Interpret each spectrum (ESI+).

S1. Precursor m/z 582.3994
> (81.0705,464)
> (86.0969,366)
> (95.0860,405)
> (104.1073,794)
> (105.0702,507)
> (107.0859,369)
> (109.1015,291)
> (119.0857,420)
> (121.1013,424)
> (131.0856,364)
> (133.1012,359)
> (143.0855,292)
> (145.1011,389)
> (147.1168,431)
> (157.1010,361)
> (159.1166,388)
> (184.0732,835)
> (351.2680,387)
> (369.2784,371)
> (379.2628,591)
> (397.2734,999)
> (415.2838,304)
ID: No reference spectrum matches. No formula scored well. Small ions: 159.1166 C12H15+, 157.1010 C12H13+, 147.1168 C11H15+, 145.1011 C11H13+, 143.0855 C11H11+, 133.1012 C10H13+, 131.0856 C10H11+, 121.1013 C9H13+, 119.0857 C9H11+, 109.1015 C8H13+, 107.0859 C8H11+, 105.0702 C8H9+, 104.1073 C5H14NO+, 95.0860 C7H11+, 86.0969 C5H12N+, 81.0705 C6H9+. Often a marker: 104.1073 (choline); isomers are possible. Energy setting: 27.5.

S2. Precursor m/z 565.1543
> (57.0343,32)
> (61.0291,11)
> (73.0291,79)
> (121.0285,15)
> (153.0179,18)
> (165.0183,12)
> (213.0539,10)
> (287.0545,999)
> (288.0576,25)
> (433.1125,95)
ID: [M+H]+ of C26H28O14; a weak lead is Kaempferol 3-xylosyl-(1->2)-rhamnoside, CC1OC(Oc2c(-c3ccc(O)cc3)oc3cc(O)cc(O)c3c2=O)C(OC2OCC(O)C(O)C2O)C(O)C1O or something close to it. Confidence 0.51. Energy setting: 27.5.
Assigned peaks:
- m/z 73.0291 C3H5O2+
- m/z 287.0545 C15H11O6+
- m/z 433.1125 C21H21O10+

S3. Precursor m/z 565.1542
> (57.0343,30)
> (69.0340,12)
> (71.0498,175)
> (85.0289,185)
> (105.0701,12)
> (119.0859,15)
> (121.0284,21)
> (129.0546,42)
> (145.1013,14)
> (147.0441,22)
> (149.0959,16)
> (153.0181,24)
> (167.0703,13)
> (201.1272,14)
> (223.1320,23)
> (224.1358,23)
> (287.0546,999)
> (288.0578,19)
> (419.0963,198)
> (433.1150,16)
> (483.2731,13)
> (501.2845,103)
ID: [M+H]+ of C26H28O14; a weak lead is CC1OC(Oc2c(-c3ccc(O)cc3)oc3cc(OC4OCC(O)C(O)C4O)cc(O)c3c2=O)C(O)C(O)C1O or something close to it. Confidence 0.52. Energy setting: 27.5.
Chance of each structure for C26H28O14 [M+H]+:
- CC1OC(Oc2c(-c3ccc(O)cc3)oc3cc(OC4OC(CO)C(O)C4O)cc(O)c3c2=O)C(O)C(O)C1O, p=6%
- CC1OC(Oc2c(-c3ccc(O)cc3)oc3cc(OC4OCC(O)C(O)C4O)cc(O)c3c2=O)C(O)C(O)C1O, p=5%
- Kaempferol 3-rhamnoside 4'-xyloside, CC1OC(Oc2c(-c3ccc(OC4OCC(O)C(O)C4O)cc3)oc3cc(O)cc(O)c3c2=O)C(O)C(O)C1O, p=3%
- none of these, p=86%
Assigned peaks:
- m/z 71.0498 C4H7O+
- m/z 85.0289 C4H5O2+
- m/z 129.0546 C6H9O3+
- m/z 287.0546 C15H11O6+
- m/z 419.0963 C20H19O10+

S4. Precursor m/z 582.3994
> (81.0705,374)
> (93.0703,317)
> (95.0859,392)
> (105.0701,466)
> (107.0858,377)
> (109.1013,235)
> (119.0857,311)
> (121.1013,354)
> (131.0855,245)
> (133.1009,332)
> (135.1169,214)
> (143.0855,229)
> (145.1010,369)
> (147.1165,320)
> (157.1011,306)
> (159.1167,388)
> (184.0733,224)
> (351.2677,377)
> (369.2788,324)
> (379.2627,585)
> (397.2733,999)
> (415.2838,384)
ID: Ion formula probably C32H56NO8+. Confidence 0.63. Energy setting: 27.5.
Assigned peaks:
- m/z 81.0705 C6H9+
- m/z 93.0703 C7H9+
- m/z 95.0859 C7H11+
- m/z 105.0701 C8H9+
- m/z 107.0858 C8H11+
- m/z 109.1013 C8H13+
- m/z 119.0857 C9H11+
- m/z 121.1013 C9H13+
- m/z 131.0855 C10H11+
- m/z 133.1009 C10H13+
- m/z 135.1169 C10H15+
- m/z 143.0855 C11H11+
- m/z 145.1010 C11H13+
- m/z 147.1165 C11H15+
- m/z 157.1011 C12H13+
- m/z 159.1167 C12H15+
- m/z 184.0733 C9H12O4+•

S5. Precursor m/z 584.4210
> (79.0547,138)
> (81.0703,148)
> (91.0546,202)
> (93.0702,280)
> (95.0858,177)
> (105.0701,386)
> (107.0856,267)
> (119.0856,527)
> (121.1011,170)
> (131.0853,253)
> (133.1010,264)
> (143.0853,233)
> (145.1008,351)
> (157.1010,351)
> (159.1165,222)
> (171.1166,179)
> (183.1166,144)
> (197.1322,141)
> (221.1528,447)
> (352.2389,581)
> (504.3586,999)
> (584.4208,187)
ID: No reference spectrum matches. No formula scored well. Small ions: 171.1166 C13H15+, 159.1165 C12H15+, 157.1010 C12H13+, 145.1008 C11H13+, 143.0853 C11H11+, 133.1010 C10H13+, 131.0853 C10H11+, 121.1011 C9H13+, 119.0856 C9H11+, 107.0856 C8H11+, 105.0701 C8H9+, 95.0858 C7H11+, 93.0702 C7H9+, 91.0546 C7H7+, 81.0703 C6H9+, 79.0547 C6H7+. Often a marker: 91.0546 (benzyl or tropylium); isomers are possible. Energy setting: 27.5.

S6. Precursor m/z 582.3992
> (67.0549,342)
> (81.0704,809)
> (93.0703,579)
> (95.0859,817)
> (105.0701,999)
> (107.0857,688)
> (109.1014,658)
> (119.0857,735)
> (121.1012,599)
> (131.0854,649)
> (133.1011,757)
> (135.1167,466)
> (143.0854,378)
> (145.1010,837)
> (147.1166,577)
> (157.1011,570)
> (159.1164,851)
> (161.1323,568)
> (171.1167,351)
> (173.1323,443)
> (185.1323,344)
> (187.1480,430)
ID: Ion formula probably C32H56NO8+. Confidence 0.63. Energy setting: 27.5.
Assigned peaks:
- m/z 67.0549 C5H7+
- m/z 81.0704 C6H9+
- m/z 93.0703 C7H9+
- m/z 95.0859 C7H11+
- m/z 105.0701 C8H9+
- m/z 107.0857 C8H11+
- m/z 109.1014 C8H13+
- m/z 119.0857 C9H11+
- m/z 121.1012 C9H13+
- m/z 131.0854 C10H11+
- m/z 133.1011 C10H13+
- m/z 135.1167 C10H15+
- m/z 143.0854 C11H11+
- m/z 145.1010 C11H13+
- m/z 147.1166 C11H15+
- m/z 157.1011 C12H13+
- m/z 159.1164 C12H15+
- m/z 161.1323 C12H17+
- m/z 171.1167 C13H15+
- m/z 173.1323 C13H17+
- m/z 185.1323 C14H17+
- m/z 187.1480 C14H19+

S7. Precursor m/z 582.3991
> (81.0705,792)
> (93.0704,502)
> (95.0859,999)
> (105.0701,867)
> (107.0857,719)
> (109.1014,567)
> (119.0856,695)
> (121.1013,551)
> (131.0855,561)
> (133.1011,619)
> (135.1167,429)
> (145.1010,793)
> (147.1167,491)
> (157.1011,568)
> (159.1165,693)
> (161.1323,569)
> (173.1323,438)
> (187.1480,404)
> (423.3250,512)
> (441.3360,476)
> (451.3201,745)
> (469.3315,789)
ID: Ion formula probably C32H56NO8+. Confidence 0.63. Energy setting: 27.5.
Assigned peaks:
- m/z 81.0705 C6H9+
- m/z 93.0704 C7H9+
- m/z 95.0859 C7H11+
- m/z 105.0701 C8H9+
- m/z 107.0857 C8H11+
- m/z 109.1014 C8H13+
- m/z 119.0856 C9H11+
- m/z 121.1013 C9H13+
- m/z 131.0855 C10H11+
- m/z 133.1011 C10H13+
- m/z 135.1167 C10H15+
- m/z 145.1010 C11H13+
- m/z 147.1167 C11H15+
- m/z 157.1011 C12H13+
- m/z 159.1165 C12H15+
- m/z 161.1323 C12H17+
- m/z 173.1323 C13H17+
- m/z 187.1480 C14H19+
- m/z 423.3250 C29H43O2+
- m/z 441.3360 C29H45O3+
- m/z 451.3201 C30H43O3+
- m/z 469.3315 C30H45O4+

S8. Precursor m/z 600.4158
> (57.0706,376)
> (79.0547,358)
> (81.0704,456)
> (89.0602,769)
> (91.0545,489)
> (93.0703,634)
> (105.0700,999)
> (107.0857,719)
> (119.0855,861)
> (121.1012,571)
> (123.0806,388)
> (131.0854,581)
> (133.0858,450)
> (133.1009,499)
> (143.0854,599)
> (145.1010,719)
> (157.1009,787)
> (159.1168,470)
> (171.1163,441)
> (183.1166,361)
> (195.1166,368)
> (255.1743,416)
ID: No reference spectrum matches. No formula scored well. Small ions: 171.1163 C13H15+, 159.1168 C12H15+, 157.1009 C12H13+, 145.1010 C11H13+, 143.0854 C11H11+, 133.1009 C10H13+, 133.0858 C6H13O3+, 131.0854 C10H11+, 123.0806 C8H11O+, 121.1012 C9H13+, 119.0855 C9H11+, 107.0857 C8H11+, 105.0700 C8H9+, 93.0703 C7H9+, 91.0545 C7H7+, 89.0602 C4H9O2+, 81.0704 C6H9+, 79.0547 C6H7+. Often a marker: 133.0858 (polyethylene glycol unit), 91.0545 (benzyl or tropylium), 89.0602 (polyethylene glycol unit); isomers are possible. Energy setting: 27.5.

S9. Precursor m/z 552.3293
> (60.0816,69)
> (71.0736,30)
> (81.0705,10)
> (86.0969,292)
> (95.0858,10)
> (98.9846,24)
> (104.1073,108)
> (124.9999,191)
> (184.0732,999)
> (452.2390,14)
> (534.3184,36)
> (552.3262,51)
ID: Tentatively the lipid LPC 18:2;O2 (C26H50NO9P, [M+H]+). Confidence 0.90. Energy setting: 27.5.
Assigned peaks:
- m/z 60.0816 C3H10N+
- m/z 86.0969 C5H12N+
- m/z 104.1073 C5H14NO+
- m/z 124.9999 C2H6O4P+
- m/z 184.0732 C5H15NO4P+
- m/z 552.3262 precursor

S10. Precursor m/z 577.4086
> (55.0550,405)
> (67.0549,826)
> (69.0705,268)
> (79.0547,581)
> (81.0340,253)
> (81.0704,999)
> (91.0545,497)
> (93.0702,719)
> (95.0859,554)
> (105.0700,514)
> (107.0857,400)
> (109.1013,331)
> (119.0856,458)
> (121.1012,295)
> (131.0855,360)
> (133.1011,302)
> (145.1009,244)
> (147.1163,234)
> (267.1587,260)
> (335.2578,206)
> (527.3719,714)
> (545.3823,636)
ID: Likely formula C34H56O7 ([M+H]+, ion C34H57O7+). Confidence 0.76. Energy setting: 27.5.
Assigned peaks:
- m/z 55.0550 C4H7+
- m/z 67.0549 C5H7+
- m/z 69.0705 C5H9+
- m/z 79.0547 C6H7+
- m/z 81.0340 C5H5O+
- m/z 81.0704 C6H9+
- m/z 91.0545 C7H7+
- m/z 93.0702 C7H9+
- m/z 95.0859 C7H11+
- m/z 105.0700 C8H9+
- m/z 107.0857 C8H11+
- m/z 109.1013 C8H13+
- m/z 119.0856 C9H11+
- m/z 121.1012 C9H13+
- m/z 131.0855 C10H11+
- m/z 133.1011 C10H13+
- m/z 145.1009 C11H13+
- m/z 147.1163 C11H15+
- m/z 267.1587 C15H23O4+
- m/z 335.2578 C21H35O3+
- m/z 527.3719 C33H51O5+
- m/z 545.3823 C33H53O6+

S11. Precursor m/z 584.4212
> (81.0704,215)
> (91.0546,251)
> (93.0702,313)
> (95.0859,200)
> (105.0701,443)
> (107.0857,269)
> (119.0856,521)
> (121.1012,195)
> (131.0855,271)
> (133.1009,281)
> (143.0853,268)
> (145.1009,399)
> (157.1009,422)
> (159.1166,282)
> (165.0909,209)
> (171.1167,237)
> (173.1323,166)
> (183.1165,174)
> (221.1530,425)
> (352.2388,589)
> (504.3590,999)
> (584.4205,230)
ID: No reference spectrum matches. Ranked ion formulas (unconfirmed): C36H59NO3P+ (100% of fragment height). Small ions: 173.1323 C13H17+, 171.1167 C13H15+, 159.1166 C12H15+, 157.1009 C12H13+, 145.1009 C11H13+, 143.0853 C11H11+, 133.1009 C10H13+, 131.0855 C10H11+, 121.1012 C9H13+, 119.0856 C9H11+, 107.0857 C8H11+, 105.0701 C8H9+, 95.0859 C7H11+, 93.0702 C7H9+, 91.0546 C7H7+, 81.0704 C6H9+. Often a marker: 91.0546 (benzyl or tropylium); isomers are possible. Energy setting: 27.5.

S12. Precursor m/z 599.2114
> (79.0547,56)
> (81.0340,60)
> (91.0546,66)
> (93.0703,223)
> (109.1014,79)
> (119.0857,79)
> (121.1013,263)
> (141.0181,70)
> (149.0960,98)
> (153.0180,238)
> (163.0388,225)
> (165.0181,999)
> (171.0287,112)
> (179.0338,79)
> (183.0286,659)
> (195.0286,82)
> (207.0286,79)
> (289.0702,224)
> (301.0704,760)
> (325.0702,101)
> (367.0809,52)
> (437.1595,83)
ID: Ion formula probably C31H35O12+. Confidence 0.86. Energy setting: 27.5.
Assigned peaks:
- m/z 79.0547 C6H7+
- m/z 81.0340 C5H5O+
- m/z 91.0546 C7H7+
- m/z 93.0703 C7H9+
- m/z 109.1014 C8H13+
- m/z 119.0857 C9H11+
- m/z 121.1013 C9H13+
- m/z 141.0181 C6H5O4+
- m/z 149.0960 C10H13O+
- m/z 153.0180 C7H5O4+
- m/z 163.0388 C9H7O3+
- m/z 165.0181 C8H5O4+
- m/z 171.0287 C7H7O5+
- m/z 179.0338 C9H7O4+
- m/z 183.0286 C8H7O5+
- m/z 195.0286 C9H7O5+
- m/z 207.0286 C10H7O5+
- m/z 289.0702 C15H13O6+
- m/z 301.0704 C16H13O6+
- m/z 325.0702 C18H13O6+
- m/z 367.0809 C20H15O7+
- m/z 437.1595 C25H25O7+

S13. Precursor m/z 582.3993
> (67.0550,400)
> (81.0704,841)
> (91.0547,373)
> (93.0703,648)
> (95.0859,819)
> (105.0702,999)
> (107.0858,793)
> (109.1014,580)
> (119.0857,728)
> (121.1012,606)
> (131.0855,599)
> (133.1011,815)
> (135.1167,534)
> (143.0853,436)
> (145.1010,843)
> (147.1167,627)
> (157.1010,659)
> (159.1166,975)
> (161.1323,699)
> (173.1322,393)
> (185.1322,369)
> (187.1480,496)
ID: Ion formula probably C32H56NO8+. Confidence 0.63. Energy setting: 27.5.
Assigned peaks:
- m/z 67.0550 C5H7+
- m/z 81.0704 C6H9+
- m/z 91.0547 C7H7+
- m/z 93.0703 C7H9+
- m/z 95.0859 C7H11+
- m/z 105.0702 C8H9+
- m/z 107.0858 C8H11+
- m/z 109.1014 C8H13+
- m/z 119.0857 C9H11+
- m/z 121.1012 C9H13+
- m/z 131.0855 C10H11+
- m/z 133.1011 C10H13+
- m/z 135.1167 C10H15+
- m/z 143.0853 C11H11+
- m/z 145.1010 C11H13+
- m/z 147.1167 C11H15+
- m/z 157.1010 C12H13+
- m/z 159.1166 C12H15+
- m/z 161.1323 C12H17+
- m/z 173.1322 C13H17+
- m/z 185.1322 C14H17+
- m/z 187.1480 C14H19+

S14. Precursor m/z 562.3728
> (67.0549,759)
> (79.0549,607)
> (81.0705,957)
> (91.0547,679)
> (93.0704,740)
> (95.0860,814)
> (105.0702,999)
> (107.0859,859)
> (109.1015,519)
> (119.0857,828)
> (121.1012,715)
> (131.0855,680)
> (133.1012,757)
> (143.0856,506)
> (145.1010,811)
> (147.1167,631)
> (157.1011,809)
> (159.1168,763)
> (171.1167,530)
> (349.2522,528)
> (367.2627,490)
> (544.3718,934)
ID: Ion formula probably C32H52NO7+. Confidence 0.63. Energy setting: 27.5.
Assigned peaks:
- m/z 67.0549 C5H7+
- m/z 79.0549 C6H7+
- m/z 81.0705 C6H9+
- m/z 91.0547 C7H7+
- m/z 93.0704 C7H9+
- m/z 95.0860 C7H11+
- m/z 105.0702 C8H9+
- m/z 107.0859 C8H11+
- m/z 109.1015 C8H13+
- m/z 119.0857 C9H11+
- m/z 121.1012 C9H13+
- m/z 131.0855 C10H11+
- m/z 133.1012 C10H13+
- m/z 143.0856 C11H11+
- m/z 145.1010 C11H13+
- m/z 147.1167 C11H15+
- m/z 157.1011 C12H13+
- m/z 159.1168 C12H15+
- m/z 171.1167 C13H15+
- m/z 367.2627 C25H35O2+

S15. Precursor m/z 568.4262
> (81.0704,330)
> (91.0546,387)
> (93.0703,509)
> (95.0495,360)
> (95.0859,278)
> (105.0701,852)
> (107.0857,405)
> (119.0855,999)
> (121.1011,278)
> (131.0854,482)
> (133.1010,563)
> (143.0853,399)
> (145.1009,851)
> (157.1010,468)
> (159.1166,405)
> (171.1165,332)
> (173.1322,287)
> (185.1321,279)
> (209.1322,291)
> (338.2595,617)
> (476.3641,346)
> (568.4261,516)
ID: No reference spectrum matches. Ranked ion formulas (unconfirmed): C36H59NO2P+ (100% of fragment height). Small ions: 173.1322 C13H17+, 171.1165 C13H15+, 159.1166 C12H15+, 157.1010 C12H13+, 145.1009 C11H13+, 143.0853 C11H11+, 133.1010 C10H13+, 131.0854 C10H11+, 121.1011 C9H13+, 119.0855 C9H11+, 107.0857 C8H11+, 105.0701 C8H9+, 95.0859 C7H11+, 95.0495 C6H7O+, 93.0703 C7H9+, 91.0546 C7H7+, 81.0704 C6H9+. Often a marker: 91.0546 (benzyl or tropylium); isomers are possible. Energy setting: 27.5.

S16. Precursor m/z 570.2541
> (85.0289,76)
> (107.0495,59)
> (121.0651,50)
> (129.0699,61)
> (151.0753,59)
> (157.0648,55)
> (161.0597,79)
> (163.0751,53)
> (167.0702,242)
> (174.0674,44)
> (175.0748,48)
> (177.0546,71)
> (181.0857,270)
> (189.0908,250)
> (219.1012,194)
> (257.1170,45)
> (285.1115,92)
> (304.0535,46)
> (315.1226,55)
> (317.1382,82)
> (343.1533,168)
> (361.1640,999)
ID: [M+NH4]+ of C27H36O12; a weak lead is COc1cc(C2Oc3c(OC)cc(CCCO)cc3C2COC2OC(CO)C(O)C(O)C2O)cc(OC)c1O or something close to it. Confidence 0.52. Energy setting: 27.5.
Chance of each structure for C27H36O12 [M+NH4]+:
- COc1cc(C2Oc3c(OC)cc(CCCO)cc3C2COC2OC(CO)C(O)C(O)C2O)cc(OC)c1O, p=29%
- none of these, p=71%
Assigned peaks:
- m/z 85.0289 C4H5O2+
- m/z 107.0495 C7H7O+
- m/z 121.0651 C8H9O+
- m/z 129.0699 C10H9+
- m/z 151.0753 C9H11O2+
- m/z 157.0648 C11H9O+
- m/z 161.0597 C10H9O2+
- m/z 163.0751 C10H11O2+
- m/z 167.0702 C9H11O3+
- m/z 175.0748 C11H11O2+
- m/z 177.0546 C10H9O3+
- m/z 181.0857 C10H13O3+
- m/z 189.0908 C12H13O2+
- m/z 219.1012 C13H15O3+
- m/z 257.1170 C16H17O3+
- m/z 285.1115 C17H17O4+
- m/z 315.1226 C18H19O5+
- m/z 317.1382 C18H21O5+
- m/z 343.1533 C20H23O5+
- m/z 361.1640 C20H25O6+

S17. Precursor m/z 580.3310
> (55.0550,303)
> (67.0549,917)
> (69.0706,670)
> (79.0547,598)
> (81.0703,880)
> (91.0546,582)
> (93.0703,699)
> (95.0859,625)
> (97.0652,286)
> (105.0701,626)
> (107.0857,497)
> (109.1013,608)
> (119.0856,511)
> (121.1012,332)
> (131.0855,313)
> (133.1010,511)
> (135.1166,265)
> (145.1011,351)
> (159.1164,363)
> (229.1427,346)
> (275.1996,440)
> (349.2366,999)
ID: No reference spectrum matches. No formula scored well. Small ions: 159.1164 C12H15+, 145.1011 C11H13+, 135.1166 C10H15+, 133.1010 C10H13+, 131.0855 C10H11+, 121.1012 C9H13+, 119.0856 C9H11+, 109.1013 C8H13+, 107.0857 C8H11+, 105.0701 C8H9+, 97.0652 C6H9O+, 95.0859 C7H11+, 93.0703 C7H9+, 91.0546 C7H7+, 81.0703 C6H9+, 79.0547 C6H7+, 69.0706 C5H9+, 67.0549 C5H7+. Often a marker: 91.0546 (benzyl or tropylium); isomers are possible. Energy setting: 27.5.

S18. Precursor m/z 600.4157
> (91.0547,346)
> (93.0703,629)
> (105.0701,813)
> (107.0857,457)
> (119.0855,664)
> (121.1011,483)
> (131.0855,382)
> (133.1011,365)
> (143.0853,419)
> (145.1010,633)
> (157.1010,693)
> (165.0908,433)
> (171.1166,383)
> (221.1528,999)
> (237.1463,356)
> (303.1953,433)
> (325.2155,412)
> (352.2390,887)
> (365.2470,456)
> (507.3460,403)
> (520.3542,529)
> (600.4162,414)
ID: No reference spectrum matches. No formula scored well. Small ions: 171.1166 C13H15+, 157.1010 C12H13+, 145.1010 C11H13+, 143.0853 C11H11+, 133.1011 C10H13+, 131.0855 C10H11+, 121.1011 C9H13+, 119.0855 C9H11+, 107.0857 C8H11+, 105.0701 C8H9+, 93.0703 C7H9+, 91.0547 C7H7+. Often a marker: 91.0547 (benzyl or tropylium); isomers are possible. Energy setting: 27.5.

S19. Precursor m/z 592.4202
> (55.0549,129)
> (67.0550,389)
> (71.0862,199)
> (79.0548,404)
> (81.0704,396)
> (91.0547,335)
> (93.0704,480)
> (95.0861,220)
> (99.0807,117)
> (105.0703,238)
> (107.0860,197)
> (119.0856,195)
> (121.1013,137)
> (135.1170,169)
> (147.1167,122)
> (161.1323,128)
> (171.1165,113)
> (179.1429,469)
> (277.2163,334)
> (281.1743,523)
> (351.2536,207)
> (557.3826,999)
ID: Ion formula probably C34H58NO7+. Energy setting: 27.5.
Assigned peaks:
- m/z 55.0549 C4H7+
- m/z 67.0550 C5H7+
- m/z 71.0862 C5H11+
- m/z 79.0548 C6H7+
- m/z 81.0704 C6H9+
- m/z 91.0547 C7H7+
- m/z 93.0704 C7H9+
- m/z 95.0861 C7H11+
- m/z 99.0807 C6H11O+
- m/z 105.0703 C8H9+
- m/z 107.0860 C8H11+
- m/z 119.0856 C9H11+
- m/z 121.1013 C9H13+
- m/z 135.1170 C10H15+
- m/z 147.1167 C11H15+
- m/z 161.1323 C12H17+
- m/z 171.1165 C13H15+
- m/z 179.1429 C12H19O+
- m/z 277.2163 C18H29O2+
- m/z 281.1743 C16H25O4+
- m/z 351.2536 C21H35O4+
- m/z 557.3826 C34H53O6+

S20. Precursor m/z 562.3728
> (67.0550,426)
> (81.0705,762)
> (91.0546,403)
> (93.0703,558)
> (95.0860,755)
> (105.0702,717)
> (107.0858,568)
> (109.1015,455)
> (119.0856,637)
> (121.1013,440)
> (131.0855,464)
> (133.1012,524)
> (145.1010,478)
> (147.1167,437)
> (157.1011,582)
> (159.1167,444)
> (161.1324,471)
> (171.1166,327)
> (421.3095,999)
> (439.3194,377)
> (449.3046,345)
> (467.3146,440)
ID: Ion formula probably C32H52NO7+. Confidence 0.63. Energy setting: 27.5.
Assigned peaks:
- m/z 67.0550 C5H7+
- m/z 81.0705 C6H9+
- m/z 91.0546 C7H7+
- m/z 93.0703 C7H9+
- m/z 95.0860 C7H11+
- m/z 105.0702 C8H9+
- m/z 107.0858 C8H11+
- m/z 109.1015 C8H13+
- m/z 119.0856 C9H11+
- m/z 121.1013 C9H13+
- m/z 131.0855 C10H11+
- m/z 133.1012 C10H13+
- m/z 145.1010 C11H13+
- m/z 147.1167 C11H15+
- m/z 157.1011 C12H13+
- m/z 159.1167 C12H15+
- m/z 161.1324 C12H17+
- m/z 171.1166 C13H15+
- m/z 421.3095 C29H41O2+
- m/z 439.3194 C29H43O3+
- m/z 449.3046 C30H41O3+
- m/z 467.3146 C30H43O4+

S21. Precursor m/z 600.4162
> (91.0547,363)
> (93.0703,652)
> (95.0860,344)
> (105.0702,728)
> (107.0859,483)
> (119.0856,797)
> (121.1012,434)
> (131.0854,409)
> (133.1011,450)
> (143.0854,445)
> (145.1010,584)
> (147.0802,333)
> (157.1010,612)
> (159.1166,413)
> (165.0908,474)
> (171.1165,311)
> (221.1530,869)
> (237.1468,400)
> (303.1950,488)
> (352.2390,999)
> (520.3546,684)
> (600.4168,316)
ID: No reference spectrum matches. No formula scored well. Small ions: 171.1165 C13H15+, 159.1166 C12H15+, 157.1010 C12H13+, 145.1010 C11H13+, 143.0854 C11H11+, 133.1011 C10H13+, 131.0854 C10H11+, 121.1012 C9H13+, 119.0856 C9H11+, 107.0859 C8H11+, 105.0702 C8H9+, 95.0860 C7H11+, 93.0703 C7H9+, 91.0547 C7H7+. Often a marker: 91.0547 (benzyl or tropylium); isomers are possible. Energy setting: 27.5.

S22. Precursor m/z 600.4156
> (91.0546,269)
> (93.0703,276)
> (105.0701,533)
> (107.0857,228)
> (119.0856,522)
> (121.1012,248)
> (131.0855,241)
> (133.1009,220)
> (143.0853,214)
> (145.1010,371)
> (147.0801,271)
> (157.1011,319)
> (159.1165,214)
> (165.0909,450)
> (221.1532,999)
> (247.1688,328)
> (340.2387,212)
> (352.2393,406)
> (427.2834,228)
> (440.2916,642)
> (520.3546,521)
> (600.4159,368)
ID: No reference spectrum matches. Ranked ion formulas (unconfirmed): C36H59NO4P+ (100% of fragment height). Small ions: 159.1165 C12H15+, 157.1011 C12H13+, 145.1010 C11H13+, 143.0853 C11H11+, 133.1009 C10H13+, 131.0855 C10H11+, 121.1012 C9H13+, 119.0856 C9H11+, 107.0857 C8H11+, 105.0701 C8H9+, 93.0703 C7H9+, 91.0546 C7H7+. Often a marker: 91.0546 (benzyl or tropylium); isomers are possible. Energy setting: 27.5.
